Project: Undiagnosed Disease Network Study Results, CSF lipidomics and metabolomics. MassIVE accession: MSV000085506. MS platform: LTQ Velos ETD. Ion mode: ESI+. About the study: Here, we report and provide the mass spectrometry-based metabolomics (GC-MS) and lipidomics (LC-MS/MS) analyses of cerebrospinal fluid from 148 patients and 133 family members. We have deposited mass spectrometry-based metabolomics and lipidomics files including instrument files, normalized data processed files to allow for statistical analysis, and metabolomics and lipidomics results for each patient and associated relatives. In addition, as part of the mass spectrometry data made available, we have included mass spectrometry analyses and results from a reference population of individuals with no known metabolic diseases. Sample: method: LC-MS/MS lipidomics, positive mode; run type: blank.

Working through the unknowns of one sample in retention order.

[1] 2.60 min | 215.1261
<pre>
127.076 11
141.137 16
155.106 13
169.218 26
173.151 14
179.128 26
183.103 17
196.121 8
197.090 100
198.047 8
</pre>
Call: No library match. No confident formula. Neutral losses: C2H4O2 to 155.106.

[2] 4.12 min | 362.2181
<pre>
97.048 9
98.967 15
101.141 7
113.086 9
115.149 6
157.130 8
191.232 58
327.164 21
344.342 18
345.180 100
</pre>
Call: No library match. No confident formula. Low-mass fragments fit 115.149 C8H19+.

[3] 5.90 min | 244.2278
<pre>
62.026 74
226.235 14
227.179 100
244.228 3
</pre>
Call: Best ion formula, uncertain: C14H30NO2+. Much of the strong signal is not assigned to this ion.

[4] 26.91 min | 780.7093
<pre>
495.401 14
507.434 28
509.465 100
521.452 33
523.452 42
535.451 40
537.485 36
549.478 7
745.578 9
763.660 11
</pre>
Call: Ion formula C48H94NO6+; adduct and structure open. This scan alone may not settle the call.
